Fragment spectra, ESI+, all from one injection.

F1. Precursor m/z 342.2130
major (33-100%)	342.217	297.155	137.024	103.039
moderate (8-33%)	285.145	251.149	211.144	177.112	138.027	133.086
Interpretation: The ion is C15H28N5O4+. This scan alone may not settle the call. Estimated probability 0.91. Observed at 1.7 min.
Fragment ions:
342.217 C15H28N5O4+ (precursor)
297.155 C13H21N4O4+
211.144 C11H19N2O2+
137.024 C7H5O3+
103.039 C4H7O3+

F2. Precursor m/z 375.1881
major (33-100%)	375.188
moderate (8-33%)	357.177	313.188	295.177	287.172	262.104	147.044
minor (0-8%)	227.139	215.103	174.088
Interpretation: Tentative composition C15H27N4O7+. Estimated probability 0.64. Observed at 1.7 min.
Fragment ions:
375.188 C15H27N4O7+ (precursor)
357.177 C15H25N4O6+
313.188 C14H25N4O4+
295.177 C14H23N4O3+
287.172 C12H23N4O4+
262.104 C9H16N3O6+
227.139 C11H19N2O3+
215.103 C9H15N2O4+
174.088 C6H12N3O3+
147.044 C9H7O2+

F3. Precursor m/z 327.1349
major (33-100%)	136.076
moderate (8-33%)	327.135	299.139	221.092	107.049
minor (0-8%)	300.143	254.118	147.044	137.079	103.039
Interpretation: [M+H]+ of C18H18N2O4; a weak lead is O=C1NC(Cc2ccc(O)cc2)C(=O)NC1Cc1ccc(O)cc1 or something close to it. Estimated probability 0.68. Observed at 1.7 min.
Ranked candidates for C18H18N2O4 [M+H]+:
O=C1NC(Cc2ccc(O)cc2)C(=O)NC1Cc1ccc(O)cc1: 0.68
not listed: 0.32
Fragment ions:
327.135 C18H19N2O4+ (precursor)
299.139 C17H19N2O3+
254.118 C16H16NO2+
221.092 C11H13N2O3+
136.076 C8H10NO+
107.049 C7H7O+
103.039 C4H7O3+

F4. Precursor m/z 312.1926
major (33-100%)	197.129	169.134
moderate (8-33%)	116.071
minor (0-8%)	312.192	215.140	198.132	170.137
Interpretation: [M+H]+ of C15H25N3O4; a weak lead is Pro-Val-Pro, CC(C)C(NC(=O)C1CCCN1)C(=O)N1CCCC1C(=O)O or something close to it. Class: Carboxylic acids and derivatives. Estimated probability 0.52. Observed at 1.8 min.
Ranked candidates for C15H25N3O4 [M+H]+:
Pro-Val-Pro, CC(C)C(NC(=O)C1CCCN1)C(=O)N1CCCC1C(=O)O: 0.30
Val-pro-pro, CC(C)C(N)C(=O)N1CCCC1C(=O)N1CCCC1C(=O)O: 0.11
not listed: 0.59
Fragment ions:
312.192 C15H26N3O4+ (precursor)
197.129 C10H17N2O2+
169.134 C9H17N2O+
116.071 C5H10NO2+

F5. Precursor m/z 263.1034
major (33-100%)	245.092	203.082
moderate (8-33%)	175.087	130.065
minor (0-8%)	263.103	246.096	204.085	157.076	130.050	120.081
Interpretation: [M+H]+ of C13H14N2O4; a weak lead is O=C(O)CC1NC(=O)C(Cc2ccccc2)NC1=O or something close to it. Class: Carboxylic acids and derivatives. Estimated probability 0.65. Observed at 1.8 min.
Ranked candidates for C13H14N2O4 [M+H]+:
O=C(O)CC1NC(=O)C(Cc2ccccc2)NC1=O: 0.65
not listed: 0.35
Fragment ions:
263.103 C13H15N2O4+ (precursor)
245.092 C13H13N2O3+
203.082 C11H11N2O2+
175.087 C10H11N2O+
130.065 C9H8N+

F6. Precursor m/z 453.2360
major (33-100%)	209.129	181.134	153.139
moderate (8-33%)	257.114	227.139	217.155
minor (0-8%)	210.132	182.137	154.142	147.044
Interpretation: Ion C21H33N4O7+, likely [M+H]+ of C21H32N4O7; structure open. Estimated probability 0.84. Observed at 1.9 min.
Fragment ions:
257.114 C11H17N2O5+
227.139 C11H19N2O3+
217.155 C10H21N2O3+
209.129 C11H17N2O2+
181.134 C10H17N2O+
153.139 C9H17N2+
147.044 C9H7O2+

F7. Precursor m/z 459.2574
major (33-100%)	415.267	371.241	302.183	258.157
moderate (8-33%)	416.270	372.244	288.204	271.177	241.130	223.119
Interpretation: Losses from the precursor: CO2 to 415.267. No confident formula. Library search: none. Observed at 1.9 min.

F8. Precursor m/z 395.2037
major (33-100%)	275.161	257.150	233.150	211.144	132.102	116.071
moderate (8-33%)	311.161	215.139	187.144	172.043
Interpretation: Tentative composition C16H31N2O9+. Estimated probability 0.53. Observed at 1.9 min.
Fragment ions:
311.161 C15H23N2O5+
275.161 C12H23N2O5+
257.150 C12H21N2O4+
233.150 C10H21N2O4+
215.139 C10H19N2O3+
211.144 C11H19N2O2+
187.144 C9H19N2O2+
132.102 C6H14NO2+
116.071 C5H10NO2+

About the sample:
Source: Brevibacillus sp. BC25
Mass spectrometer: Q Exactive
Material: culture supernatant
Method: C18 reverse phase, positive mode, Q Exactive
Extract: methanol-water (1:1)
Strain: Brevibacillus sp. BC25
Medium: R2A
Dataset: Populus trees 153 microbial isolates
Repository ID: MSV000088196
